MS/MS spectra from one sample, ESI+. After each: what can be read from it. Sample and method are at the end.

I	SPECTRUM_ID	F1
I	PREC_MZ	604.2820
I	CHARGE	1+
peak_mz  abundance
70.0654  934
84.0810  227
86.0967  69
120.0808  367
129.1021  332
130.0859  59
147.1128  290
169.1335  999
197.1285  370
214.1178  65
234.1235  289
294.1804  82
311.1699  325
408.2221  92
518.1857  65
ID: Best ion formula, uncertain: C25H42N5O12+. The call may need more than this one scan. tR 2.5 min.
Fragment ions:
  70.0654 C4H8N+
  84.0810 C5H10N+
  86.0967 C5H12N+
  120.0808 C8H10N+
  129.1021 C6H13N2O+
  130.0859 C6H12NO2+
  147.1128 C6H15N2O2+
  169.1335 C9H17N2O+
  197.1285 C10H17N2O2+
  214.1178 C9H16N3O3+
  234.1235 C12H16N3O2+
  294.1804 C15H24N3O3+

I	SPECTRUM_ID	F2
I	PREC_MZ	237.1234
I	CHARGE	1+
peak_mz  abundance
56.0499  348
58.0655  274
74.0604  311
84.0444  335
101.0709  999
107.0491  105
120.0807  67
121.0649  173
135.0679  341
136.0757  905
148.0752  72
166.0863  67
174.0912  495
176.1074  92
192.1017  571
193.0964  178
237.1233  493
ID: Neutral losses: CH3NO to 192.1017. Formula candidates: C12H17N2O3+ (score 0.89, explains 100%). Top candidate: [M+H]+ of C12H16N2O3. If C12H17N2O3+: fragment formulas: 193.0964 C10H13N2O2+, 192.1017 C11H14NO2+, 176.1074 C11H14NO+, 174.0912 C11H12NO+, 166.0863 C9H12NO2+, 148.0752 C9H10NO+, 136.0757 C8H10NO+, 121.0649 C8H9O+, 120.0807 C8H10N+, 107.0491 C7H7O+, 101.0709 C4H9N2O+, 84.0444 C4H6NO+, 74.0604 C3H8NO+, 58.0655 C3H8N+, 56.0499 C3H6N+. tR 2.7 min.

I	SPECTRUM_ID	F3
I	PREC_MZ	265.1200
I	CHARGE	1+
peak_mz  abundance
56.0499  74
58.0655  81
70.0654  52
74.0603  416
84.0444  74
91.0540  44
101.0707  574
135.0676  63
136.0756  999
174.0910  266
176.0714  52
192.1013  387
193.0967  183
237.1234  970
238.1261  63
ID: Small ions: 136.0756 C8H10NO+, 101.0707 C4H9N2O+, 84.0444 C4H6NO+, 74.0603 C3H8NO+, 70.0654 C4H8N+, 58.0655 C3H8N+, 56.0499 C3H6N+. tR 2.7 min.

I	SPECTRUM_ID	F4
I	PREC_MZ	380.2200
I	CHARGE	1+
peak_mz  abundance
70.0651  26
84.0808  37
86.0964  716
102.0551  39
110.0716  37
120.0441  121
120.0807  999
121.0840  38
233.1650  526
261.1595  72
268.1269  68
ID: Small ions: 120.0807 C8H10N+, 86.0964 C5H12N+. Formula candidates: C16H34N3O5S+ (score 0.09, explains 94%). tR 2.7 min.

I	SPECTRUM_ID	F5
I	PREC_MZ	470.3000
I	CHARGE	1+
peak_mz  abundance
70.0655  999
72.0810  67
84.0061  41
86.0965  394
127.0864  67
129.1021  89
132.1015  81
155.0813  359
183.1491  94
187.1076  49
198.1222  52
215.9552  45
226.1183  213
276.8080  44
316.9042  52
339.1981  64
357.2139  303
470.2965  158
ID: Small ions: 155.0813 C7H11N2O2+, 132.1015 C6H14NO2+, 129.1021 C6H13N2O+, 127.0864 C6H11N2O+, 86.0965 C5H12N+, 72.0810 C4H10N+, 70.0655 C4H8N+. Formula candidates: C27H40N3O4+ (score 0.10, explains 71%). tR 2.8 min.

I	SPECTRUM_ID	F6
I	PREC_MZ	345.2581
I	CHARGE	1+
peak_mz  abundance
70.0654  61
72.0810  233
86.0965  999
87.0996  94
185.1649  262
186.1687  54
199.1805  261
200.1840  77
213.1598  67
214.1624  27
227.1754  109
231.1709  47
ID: C17H34N3O4+; most likely C17H33N3O4 as [M+H]+. No structure assigned. The selected precursor is its M+1 isotope peak. tR 2.9 min.

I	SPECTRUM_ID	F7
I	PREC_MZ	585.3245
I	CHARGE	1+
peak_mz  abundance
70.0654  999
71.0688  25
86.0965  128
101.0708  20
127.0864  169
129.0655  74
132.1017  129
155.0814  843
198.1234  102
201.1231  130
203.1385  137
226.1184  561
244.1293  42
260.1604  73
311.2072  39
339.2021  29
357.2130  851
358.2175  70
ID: C26H45N6O9+; most likely C26H44N6O9 as [M+H]+. No structure assigned. Class: Polypeptides. tR 3.0 min.
Fragment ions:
  70.0654 C4H8N+
  86.0965 C5H12N+
  127.0864 C6H11N2O+
  129.0655 C5H9N2O2+
  132.1017 C6H14NO2+
  155.0814 C7H11N2O2+
  198.1234 C9H16N3O2+
  201.1231 C9H17N2O3+
  203.1385 C9H19N2O3+
  226.1184 C10H16N3O3+
  244.1293 C10H18N3O4+
  260.1604 C11H22N3O4+

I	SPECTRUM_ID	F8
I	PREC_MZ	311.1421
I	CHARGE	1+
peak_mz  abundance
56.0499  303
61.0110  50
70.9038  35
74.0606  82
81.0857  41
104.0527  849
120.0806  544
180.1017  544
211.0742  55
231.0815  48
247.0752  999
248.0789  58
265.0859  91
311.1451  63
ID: C15H23N2O3S+; most likely C15H22N2O3S as [M+H]+. No structure assigned. Class: Carboxylic acids and derivatives. tR 3.2 min.
Candidates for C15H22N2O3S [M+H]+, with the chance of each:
  COC(=O)C(Cc1ccccc1)NC(=O)C(N)CCSC (in silico) (22%)
  not listed (78%)
Fragment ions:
  56.0499 C3H6N+
  61.0110 C2H5S+
  74.0606 C3H8NO+
  104.0527 C4H10NS+
  120.0806 C8H10N+ loss of C7H13NO3S
  180.1017 C10H14NO2+ loss of C5H9NOS
  311.1451 C15H23N2O3S+ (precursor)

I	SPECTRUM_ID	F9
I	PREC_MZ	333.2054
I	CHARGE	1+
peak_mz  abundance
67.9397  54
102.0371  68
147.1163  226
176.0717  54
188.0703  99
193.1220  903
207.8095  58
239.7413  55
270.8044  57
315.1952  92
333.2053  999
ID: Neutral losses: H2O to 315.1952. Formula candidates: C20H29O4+ (score 0.92, explains 50%). Top candidate: [M+H]+ of C20H28O4. If C20H29O4+: peaks explained: 315.1952 C20H27O3+, 193.1220 C12H17O2+, 147.1163 C11H15+. tR 3.2 min.

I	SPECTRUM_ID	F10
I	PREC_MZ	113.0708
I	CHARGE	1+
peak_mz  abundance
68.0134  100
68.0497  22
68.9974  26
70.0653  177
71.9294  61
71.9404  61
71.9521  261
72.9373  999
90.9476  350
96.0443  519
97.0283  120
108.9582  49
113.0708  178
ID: C5H9N2O+; most likely C5H8N2O as [M+H]+. No structure assigned. Some main peaks are unassigned, so the spectrum may be mixed. tR 4.0 min.

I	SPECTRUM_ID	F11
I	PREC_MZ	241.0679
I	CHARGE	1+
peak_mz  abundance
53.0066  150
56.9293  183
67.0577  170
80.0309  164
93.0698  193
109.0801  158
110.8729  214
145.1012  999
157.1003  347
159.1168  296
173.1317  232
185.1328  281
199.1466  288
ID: No annotation. tR 4.5 min.

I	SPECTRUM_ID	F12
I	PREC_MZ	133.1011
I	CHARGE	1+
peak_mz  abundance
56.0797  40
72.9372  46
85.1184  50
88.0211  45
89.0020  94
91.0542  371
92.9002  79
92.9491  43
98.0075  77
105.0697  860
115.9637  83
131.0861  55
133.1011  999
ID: C10H13+; most likely C10H14O as [M+H-H2O]+. No structure assigned. This scan alone may not settle the call. tR 5.3 min.
Candidates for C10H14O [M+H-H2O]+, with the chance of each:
  4-tert-Butylphenol, CC(C)(C)c1ccc(O)cc1 (20%)
  p-Cymen-8-ol, Cc1ccc(C(C)(C)O)cc1 (3%)
  Cuminyl alcohol, CC(C)c1ccc(CO)cc1 (3%)
  not listed (74%)
Fragment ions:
  91.0542 C7H7+ loss of C3H6
  105.0697 C8H9+ loss of C2H4
  133.1011 C10H13+ (precursor)

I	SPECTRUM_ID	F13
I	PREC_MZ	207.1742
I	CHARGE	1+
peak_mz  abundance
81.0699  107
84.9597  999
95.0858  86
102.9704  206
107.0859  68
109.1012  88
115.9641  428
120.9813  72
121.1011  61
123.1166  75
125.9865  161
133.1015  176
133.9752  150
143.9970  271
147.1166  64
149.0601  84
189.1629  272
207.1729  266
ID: Ion formula C14H23O+; adduct and structure open. Some main peaks are unassigned, so the spectrum may be mixed. tR 6.4 min.

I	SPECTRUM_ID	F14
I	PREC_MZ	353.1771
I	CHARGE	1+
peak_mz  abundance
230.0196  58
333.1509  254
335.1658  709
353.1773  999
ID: C20H22FN4O+; most likely C20H21FN4O as [M+H]+. No structure assigned. tR 6.5 min.
Fragment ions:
  335.1658 C20H20FN4+ loss of H2O
  353.1773 C20H22FN4O+ (precursor)

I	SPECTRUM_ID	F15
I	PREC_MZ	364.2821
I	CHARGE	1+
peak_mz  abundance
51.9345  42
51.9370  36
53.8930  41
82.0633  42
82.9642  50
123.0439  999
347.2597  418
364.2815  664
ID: Best ion formula, uncertain: C20H39NNaO3+. This ion alone may not settle the call. tR 6.6 min.
Fragment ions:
  82.0633 C3H9NNa+
  123.0439 C7H7O2+
  364.2815 C20H39NNaO3+ (precursor)

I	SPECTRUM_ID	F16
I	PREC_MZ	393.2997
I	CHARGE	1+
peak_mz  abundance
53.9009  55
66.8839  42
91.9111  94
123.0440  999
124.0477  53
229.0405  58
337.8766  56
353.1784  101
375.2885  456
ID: Neutral losses: H2O to 375.2885. Small ions: 123.0440 C7H7O2+. tR 7.2 min.

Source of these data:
Source: Rattus norvegicus
Mass spectrometer: Q Exactive
Setting: site NY
Material: cecum
Method: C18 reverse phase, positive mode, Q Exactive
Extract: 50% MeOH
Title: CMI - SEED - Cecum Metabolomics
